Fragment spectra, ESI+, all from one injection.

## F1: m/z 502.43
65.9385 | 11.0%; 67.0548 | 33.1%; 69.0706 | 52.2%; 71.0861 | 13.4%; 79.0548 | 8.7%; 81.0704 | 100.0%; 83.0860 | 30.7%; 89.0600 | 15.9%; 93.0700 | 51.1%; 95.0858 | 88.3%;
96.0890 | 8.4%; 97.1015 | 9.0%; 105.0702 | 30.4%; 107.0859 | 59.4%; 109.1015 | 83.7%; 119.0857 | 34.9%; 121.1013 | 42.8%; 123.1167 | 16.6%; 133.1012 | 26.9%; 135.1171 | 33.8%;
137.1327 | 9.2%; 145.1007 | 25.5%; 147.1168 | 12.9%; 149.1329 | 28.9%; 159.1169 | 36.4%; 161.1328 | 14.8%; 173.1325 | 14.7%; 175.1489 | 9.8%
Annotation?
Fragments with one fitting formula: 173.1325 C13H17+, 161.1328 C12H17+, 159.1169 C12H15+, 149.1329 C11H17+, 137.1327 C10H17+, 123.1167 C9H15+, 119.0857 C9H11+, 109.1015 C8H13+, 107.0859 C8H11+, 105.0702 C8H9+, 97.1015 C7H13+, 95.0858 C7H11+, 93.0700 C7H9+, 89.0600 C4H9O2+, 83.0860 C6H11+, 81.0704 C6H9+, 79.0548 C6H7+, 71.0861 C5H11+, 67.0548 C5H7+. No confident formula. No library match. RT 8.2 min.

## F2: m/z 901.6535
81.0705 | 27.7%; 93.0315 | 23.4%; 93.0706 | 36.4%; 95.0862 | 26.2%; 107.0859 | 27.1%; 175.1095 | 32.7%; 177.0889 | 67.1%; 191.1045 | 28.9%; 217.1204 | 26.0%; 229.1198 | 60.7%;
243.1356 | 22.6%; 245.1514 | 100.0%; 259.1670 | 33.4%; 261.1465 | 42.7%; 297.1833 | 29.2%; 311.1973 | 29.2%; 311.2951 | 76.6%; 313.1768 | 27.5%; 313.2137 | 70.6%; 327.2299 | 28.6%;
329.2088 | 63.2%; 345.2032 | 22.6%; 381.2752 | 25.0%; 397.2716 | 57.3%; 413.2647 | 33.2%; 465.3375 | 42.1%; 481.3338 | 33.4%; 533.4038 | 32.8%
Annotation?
Fragments with one fitting formula: 107.0859 C8H11+, 95.0862 C7H11+, 81.0705 C6H9+. No confident formula. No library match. RT 8.4 min.

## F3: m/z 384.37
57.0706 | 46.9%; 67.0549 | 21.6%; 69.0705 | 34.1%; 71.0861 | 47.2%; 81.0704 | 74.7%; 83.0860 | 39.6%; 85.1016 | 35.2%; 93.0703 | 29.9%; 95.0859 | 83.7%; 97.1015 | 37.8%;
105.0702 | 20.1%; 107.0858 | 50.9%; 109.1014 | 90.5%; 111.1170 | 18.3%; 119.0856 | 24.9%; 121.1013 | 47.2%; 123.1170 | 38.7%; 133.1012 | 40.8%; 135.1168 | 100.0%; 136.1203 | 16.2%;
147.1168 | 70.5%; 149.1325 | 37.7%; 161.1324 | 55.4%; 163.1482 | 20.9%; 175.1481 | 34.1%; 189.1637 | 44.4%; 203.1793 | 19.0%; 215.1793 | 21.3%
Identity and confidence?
Ion formula C28H47+; adduct and structure open. The selected precursor is its M+1 isotope peak. Confidence 0.91. RT 8.4 min.

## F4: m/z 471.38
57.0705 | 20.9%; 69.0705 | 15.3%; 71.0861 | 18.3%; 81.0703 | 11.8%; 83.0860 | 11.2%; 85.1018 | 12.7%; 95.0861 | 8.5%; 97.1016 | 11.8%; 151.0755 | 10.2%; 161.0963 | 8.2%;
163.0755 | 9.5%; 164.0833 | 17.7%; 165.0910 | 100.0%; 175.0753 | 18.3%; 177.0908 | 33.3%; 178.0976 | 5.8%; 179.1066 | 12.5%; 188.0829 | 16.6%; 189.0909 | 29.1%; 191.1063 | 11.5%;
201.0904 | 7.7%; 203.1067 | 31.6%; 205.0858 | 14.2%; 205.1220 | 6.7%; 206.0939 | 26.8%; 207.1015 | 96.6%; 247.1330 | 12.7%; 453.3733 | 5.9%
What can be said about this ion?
Fragments with one fitting formula: 97.1016 C7H13+, 95.0861 C7H11+, 85.1018 C6H13+, 83.0860 C6H11+, 81.0703 C6H9+, 71.0861 C5H11+, 69.0705 C5H9+. No confident formula. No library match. RT 9.5 min.

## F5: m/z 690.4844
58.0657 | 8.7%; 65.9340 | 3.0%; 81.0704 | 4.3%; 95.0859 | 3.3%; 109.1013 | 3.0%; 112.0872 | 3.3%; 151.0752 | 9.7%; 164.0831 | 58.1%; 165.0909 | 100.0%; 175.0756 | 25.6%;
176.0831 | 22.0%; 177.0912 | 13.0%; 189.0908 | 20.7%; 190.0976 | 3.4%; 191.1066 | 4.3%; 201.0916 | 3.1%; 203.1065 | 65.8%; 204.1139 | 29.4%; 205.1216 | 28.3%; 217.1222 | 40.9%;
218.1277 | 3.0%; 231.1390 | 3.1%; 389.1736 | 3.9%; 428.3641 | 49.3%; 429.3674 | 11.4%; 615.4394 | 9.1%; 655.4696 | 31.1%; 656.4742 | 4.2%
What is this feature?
Fragments with one fitting formula: 58.0657 C3H8N+. No confident formula. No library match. RT 9.5 min.

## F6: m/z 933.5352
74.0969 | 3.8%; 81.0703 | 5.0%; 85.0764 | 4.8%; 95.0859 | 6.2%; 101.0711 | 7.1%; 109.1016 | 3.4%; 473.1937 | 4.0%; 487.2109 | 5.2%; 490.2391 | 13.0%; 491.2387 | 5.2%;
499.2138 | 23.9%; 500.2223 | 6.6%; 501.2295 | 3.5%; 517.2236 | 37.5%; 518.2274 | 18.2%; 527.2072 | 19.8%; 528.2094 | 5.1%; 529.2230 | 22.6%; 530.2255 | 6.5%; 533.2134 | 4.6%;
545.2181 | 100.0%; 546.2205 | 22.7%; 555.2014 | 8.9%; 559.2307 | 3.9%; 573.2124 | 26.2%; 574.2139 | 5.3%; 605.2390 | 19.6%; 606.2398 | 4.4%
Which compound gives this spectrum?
Fragments with one fitting formula: 101.0711 C4H9N2O+, 95.0859 C7H11+. No confident formula. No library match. RT 9.7 min.

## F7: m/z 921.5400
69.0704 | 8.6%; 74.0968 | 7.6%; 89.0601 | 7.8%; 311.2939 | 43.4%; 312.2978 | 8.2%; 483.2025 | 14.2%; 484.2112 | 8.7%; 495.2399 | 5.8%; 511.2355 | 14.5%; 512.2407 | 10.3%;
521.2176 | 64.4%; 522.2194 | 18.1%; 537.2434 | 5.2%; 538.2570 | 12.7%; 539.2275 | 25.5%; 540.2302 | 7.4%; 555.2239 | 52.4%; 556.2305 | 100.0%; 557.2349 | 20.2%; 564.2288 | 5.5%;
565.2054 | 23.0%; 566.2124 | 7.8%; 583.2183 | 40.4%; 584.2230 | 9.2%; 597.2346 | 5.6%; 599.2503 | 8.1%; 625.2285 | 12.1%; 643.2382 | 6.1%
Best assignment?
Fragments with one fitting formula: 89.0601 C4H9O2+, 74.0968 C4H12N+, 69.0704 C5H9+. No confident formula. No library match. RT 9.7 min.

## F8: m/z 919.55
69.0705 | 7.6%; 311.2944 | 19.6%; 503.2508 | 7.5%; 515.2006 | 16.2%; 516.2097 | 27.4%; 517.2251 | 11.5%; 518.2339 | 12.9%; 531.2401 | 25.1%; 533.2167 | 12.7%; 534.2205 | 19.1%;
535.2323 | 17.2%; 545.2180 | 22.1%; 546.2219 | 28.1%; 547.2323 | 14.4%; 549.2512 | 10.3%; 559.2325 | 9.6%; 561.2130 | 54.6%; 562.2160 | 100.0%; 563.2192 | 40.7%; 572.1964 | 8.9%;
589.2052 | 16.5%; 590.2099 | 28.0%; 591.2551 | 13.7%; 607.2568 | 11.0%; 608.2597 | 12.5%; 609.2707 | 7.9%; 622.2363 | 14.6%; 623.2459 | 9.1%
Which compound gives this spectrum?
Ion formula probably C55H73N4O8+. The selected precursor is its M+2 isotope peak. RT 9.8 min.

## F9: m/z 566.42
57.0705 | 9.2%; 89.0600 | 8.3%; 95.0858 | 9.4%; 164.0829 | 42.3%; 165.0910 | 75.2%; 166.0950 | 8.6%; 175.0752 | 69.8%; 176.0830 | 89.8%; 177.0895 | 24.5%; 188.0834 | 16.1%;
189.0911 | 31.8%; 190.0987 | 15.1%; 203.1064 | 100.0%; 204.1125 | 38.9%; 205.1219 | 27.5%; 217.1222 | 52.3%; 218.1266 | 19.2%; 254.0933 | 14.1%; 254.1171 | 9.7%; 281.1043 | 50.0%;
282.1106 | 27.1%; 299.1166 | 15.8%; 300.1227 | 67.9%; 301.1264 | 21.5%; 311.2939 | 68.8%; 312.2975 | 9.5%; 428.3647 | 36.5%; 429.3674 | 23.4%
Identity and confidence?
Fragments with one fitting formula: 95.0858 C7H11+, 89.0600 C4H9O2+, 57.0705 C4H9+. No confident formula. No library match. RT 10.1 min.

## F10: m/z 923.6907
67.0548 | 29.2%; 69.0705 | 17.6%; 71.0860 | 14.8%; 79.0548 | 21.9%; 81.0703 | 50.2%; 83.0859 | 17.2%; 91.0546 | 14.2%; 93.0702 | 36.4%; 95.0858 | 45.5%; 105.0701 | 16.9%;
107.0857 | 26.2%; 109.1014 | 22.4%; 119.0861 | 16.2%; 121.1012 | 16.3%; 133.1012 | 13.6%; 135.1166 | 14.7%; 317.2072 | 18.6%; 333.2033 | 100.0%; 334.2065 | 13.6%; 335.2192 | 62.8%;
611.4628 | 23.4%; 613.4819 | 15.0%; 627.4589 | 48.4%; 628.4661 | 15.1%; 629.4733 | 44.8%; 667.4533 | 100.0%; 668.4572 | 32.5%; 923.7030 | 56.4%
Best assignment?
Fragments with one fitting formula: 119.0861 C9H11+, 109.1014 C8H13+, 107.0857 C8H11+, 105.0701 C8H9+, 95.0858 C7H11+, 93.0702 C7H9+, 91.0546 C7H7+, 83.0859 C6H11+, 81.0703 C6H9+, 79.0548 C6H7+, 71.0860 C5H11+, 69.0705 C5H9+, 67.0548 C5H7+. No confident formula. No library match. RT 10.3 min.

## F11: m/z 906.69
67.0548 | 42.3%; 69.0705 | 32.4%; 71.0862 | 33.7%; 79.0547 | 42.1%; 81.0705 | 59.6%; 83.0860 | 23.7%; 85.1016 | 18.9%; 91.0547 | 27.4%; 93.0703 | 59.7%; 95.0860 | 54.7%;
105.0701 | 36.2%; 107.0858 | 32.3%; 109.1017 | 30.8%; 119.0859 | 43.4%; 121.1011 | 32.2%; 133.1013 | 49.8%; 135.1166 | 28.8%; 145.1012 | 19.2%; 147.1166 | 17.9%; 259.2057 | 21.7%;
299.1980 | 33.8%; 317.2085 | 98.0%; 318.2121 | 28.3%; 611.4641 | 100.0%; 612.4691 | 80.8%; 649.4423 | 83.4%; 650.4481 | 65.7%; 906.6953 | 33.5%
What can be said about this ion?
Ion formula probably C55H94NaO8+. RT 10.5 min.

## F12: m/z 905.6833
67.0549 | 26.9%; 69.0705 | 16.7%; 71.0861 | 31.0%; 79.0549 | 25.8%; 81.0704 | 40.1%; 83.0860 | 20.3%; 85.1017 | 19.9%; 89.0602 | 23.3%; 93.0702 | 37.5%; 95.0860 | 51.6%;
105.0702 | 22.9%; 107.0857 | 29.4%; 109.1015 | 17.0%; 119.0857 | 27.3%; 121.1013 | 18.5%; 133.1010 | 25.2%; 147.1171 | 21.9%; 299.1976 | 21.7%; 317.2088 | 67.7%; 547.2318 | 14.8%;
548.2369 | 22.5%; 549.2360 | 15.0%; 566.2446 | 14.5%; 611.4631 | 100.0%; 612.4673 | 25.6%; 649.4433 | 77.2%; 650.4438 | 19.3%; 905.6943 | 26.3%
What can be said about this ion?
Fragments with one fitting formula: 119.0857 C9H11+, 109.1015 C8H13+, 107.0857 C8H11+, 105.0702 C8H9+, 95.0860 C7H11+, 93.0702 C7H9+, 89.0602 C4H9O2+, 85.1017 C6H13+, 83.0860 C6H11+, 81.0704 C6H9+, 79.0549 C6H7+, 71.0861 C5H11+, 69.0705 C5H9+, 67.0549 C5H7+. No confident formula. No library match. RT 10.5 min.

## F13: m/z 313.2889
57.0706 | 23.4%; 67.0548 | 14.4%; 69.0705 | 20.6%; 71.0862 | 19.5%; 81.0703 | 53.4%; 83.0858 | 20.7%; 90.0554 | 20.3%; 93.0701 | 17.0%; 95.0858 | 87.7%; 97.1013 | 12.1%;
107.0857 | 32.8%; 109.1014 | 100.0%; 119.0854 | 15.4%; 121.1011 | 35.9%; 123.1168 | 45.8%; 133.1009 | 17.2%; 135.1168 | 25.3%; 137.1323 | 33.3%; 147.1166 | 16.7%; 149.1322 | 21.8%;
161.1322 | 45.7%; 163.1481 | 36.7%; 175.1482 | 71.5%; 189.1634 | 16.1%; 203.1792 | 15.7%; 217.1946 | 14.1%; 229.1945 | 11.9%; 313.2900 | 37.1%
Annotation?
Fragments with one fitting formula: 163.1481 C12H19+, 161.1322 C12H17+, 149.1322 C11H17+, 137.1323 C10H17+, 123.1168 C9H15+, 119.0854 C9H11+, 109.1014 C8H13+, 107.0857 C8H11+, 97.1013 C7H13+, 95.0858 C7H11+, 93.0701 C7H9+, 90.0554 C3H8NO2+, 83.0858 C6H11+, 81.0703 C6H9+, 71.0862 C5H11+, 69.0705 C5H9+, 67.0548 C5H7+. No confident formula. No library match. RT 10.6 min.

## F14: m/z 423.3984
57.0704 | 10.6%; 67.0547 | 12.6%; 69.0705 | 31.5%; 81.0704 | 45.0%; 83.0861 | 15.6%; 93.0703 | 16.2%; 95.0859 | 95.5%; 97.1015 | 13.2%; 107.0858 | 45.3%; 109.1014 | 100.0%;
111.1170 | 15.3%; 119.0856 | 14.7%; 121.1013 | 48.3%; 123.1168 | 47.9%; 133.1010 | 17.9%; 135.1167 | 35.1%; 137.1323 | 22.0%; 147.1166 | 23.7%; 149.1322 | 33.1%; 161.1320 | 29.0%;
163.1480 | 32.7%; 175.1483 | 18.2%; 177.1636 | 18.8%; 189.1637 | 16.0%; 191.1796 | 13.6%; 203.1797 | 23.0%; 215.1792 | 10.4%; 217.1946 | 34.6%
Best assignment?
Fragments with one fitting formula: 163.1480 C12H19+, 149.1322 C11H17+, 137.1323 C10H17+, 123.1168 C9H15+, 119.0856 C9H11+, 111.1170 C8H15+, 109.1014 C8H13+, 107.0858 C8H11+, 97.1015 C7H13+, 95.0859 C7H11+, 93.0703 C7H9+, 83.0861 C6H11+, 81.0704 C6H9+, 69.0705 C5H9+, 67.0547 C5H7+, 57.0704 C4H9+. No confident formula. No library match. RT 10.6 min.

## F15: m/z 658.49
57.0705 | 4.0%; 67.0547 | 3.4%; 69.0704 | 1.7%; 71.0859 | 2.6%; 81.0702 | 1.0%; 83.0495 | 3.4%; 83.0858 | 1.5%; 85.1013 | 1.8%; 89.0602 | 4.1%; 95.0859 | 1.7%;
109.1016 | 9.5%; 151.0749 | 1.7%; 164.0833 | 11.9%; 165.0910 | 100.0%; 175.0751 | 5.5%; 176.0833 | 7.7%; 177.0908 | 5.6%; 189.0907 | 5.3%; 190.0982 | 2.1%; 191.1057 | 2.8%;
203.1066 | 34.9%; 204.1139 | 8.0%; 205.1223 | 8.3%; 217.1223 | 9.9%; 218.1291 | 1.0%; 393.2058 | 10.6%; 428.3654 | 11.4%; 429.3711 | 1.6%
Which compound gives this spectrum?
Fragments with one fitting formula: 109.1016 C8H13+. No confident formula. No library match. RT 10.8 min.

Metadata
Species: Euphorbiaceae
Mass spectrometer: Q-Exactive Plus
Preparation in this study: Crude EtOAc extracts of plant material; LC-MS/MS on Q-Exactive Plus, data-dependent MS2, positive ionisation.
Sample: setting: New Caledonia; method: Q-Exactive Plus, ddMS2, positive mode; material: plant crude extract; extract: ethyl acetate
Study: New Caledonian Euphorbiaceae part2
Accession: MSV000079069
